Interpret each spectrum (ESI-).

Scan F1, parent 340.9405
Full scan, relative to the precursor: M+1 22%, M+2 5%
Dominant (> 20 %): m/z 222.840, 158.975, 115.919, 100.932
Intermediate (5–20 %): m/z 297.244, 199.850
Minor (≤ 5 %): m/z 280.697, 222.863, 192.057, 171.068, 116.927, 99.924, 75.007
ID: Likely inorganic or metal-containing ion. Confidence 0.80. It comes off at 86 s. CE 25.

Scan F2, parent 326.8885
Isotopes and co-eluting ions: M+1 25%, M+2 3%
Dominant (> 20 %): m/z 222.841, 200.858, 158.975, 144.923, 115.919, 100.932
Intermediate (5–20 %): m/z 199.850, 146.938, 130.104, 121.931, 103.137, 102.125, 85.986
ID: Likely inorganic or metal-containing ion. Confidence 0.80. It comes off at 86 s. CE 25.

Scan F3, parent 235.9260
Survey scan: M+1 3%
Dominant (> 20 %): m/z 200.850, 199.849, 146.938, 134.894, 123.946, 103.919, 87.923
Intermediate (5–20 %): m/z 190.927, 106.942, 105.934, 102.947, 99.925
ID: Likely inorganic or metal-containing ion. Confidence 0.80. It comes off at 86 s. CE 25.

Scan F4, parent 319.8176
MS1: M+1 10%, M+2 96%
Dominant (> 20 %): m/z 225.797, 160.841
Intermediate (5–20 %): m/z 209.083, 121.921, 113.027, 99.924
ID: Likely inorganic or metal-containing ion. Confidence 0.65. It comes off at 86 s. CE 25.

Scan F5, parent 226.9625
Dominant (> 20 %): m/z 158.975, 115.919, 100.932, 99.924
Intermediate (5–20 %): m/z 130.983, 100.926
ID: Likely inorganic or metal-containing ion. Confidence 0.80. The spectrum may be mixed. It comes off at 86 s. CE 25.

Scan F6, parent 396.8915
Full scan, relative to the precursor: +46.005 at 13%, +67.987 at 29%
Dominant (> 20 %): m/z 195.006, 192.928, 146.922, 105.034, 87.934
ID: Likely inorganic or metal-containing ion. Confidence 0.65. It comes off at 87 s. CE 25.

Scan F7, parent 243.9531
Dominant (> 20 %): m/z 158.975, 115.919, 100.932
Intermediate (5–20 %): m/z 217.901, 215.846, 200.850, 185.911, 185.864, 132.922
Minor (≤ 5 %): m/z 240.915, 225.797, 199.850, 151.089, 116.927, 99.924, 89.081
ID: Likely inorganic or metal-containing ion. Confidence 0.80. It comes off at 88 s. CE 25.

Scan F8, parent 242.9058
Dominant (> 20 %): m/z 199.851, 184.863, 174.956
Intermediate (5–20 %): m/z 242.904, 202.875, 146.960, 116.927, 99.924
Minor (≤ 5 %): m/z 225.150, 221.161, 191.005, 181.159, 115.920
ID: Likely inorganic or metal-containing ion. Confidence 0.80. The spectrum may be mixed. It comes off at 88 s. CE 25.

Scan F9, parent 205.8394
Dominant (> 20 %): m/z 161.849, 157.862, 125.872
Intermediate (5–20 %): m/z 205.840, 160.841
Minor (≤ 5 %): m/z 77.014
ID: Likely inorganic or metal-containing ion. Confidence 0.80. It comes off at 88 s. CE 25.

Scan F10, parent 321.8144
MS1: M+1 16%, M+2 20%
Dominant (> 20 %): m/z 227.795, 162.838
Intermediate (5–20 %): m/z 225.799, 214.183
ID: Likely inorganic or metal-containing ion. A better scan would help confirm this. Confidence 0.78. It comes off at 88 s. CE 25.

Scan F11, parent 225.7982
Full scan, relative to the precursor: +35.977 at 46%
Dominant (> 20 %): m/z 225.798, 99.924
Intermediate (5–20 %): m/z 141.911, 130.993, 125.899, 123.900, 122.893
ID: Likely inorganic or metal-containing ion. Confidence 0.80. It comes off at 88 s. CE 25.

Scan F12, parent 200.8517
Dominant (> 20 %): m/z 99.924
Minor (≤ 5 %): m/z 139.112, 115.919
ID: Likely inorganic or metal-containing ion. A better scan would help confirm this. Confidence 0.78. The spectrum may be mixed. It comes off at 89 s. CE 25.

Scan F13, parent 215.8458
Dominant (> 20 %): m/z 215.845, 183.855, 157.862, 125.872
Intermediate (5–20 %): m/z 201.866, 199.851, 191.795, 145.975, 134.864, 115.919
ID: Likely inorganic or metal-containing ion. Confidence 0.80. It comes off at 89 s. CE 25.

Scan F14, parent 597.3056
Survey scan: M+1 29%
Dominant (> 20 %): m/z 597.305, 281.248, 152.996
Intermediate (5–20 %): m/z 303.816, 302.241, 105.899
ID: Tentative composition C27H50O12P-. A better scan would help confirm this. It comes off at 89 s. CE 25.

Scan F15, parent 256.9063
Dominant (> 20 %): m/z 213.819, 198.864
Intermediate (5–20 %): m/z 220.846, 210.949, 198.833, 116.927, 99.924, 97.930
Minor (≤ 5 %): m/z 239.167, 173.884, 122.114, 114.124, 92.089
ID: Likely inorganic or metal-containing ion. Confidence 0.80. The spectrum may be mixed. It comes off at 90 s. CE 25.

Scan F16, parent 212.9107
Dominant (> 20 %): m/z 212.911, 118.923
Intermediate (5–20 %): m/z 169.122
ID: Likely inorganic or metal-containing ion. A better scan would help confirm this. Confidence 0.78. It comes off at 90 s. CE 25.

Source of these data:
Organism: Homo sapiens
Instrument: Thermo Q Exactive Orbitrap
Sample: blank injection
Run details: method: negative ion mode; strain: RCC4; material: renal cancer cells; extract: methanol-chloroform lipid extraction; medium: DMEM with 10% fetal bovine serum; genotype: control shRNA (shNC)
Project: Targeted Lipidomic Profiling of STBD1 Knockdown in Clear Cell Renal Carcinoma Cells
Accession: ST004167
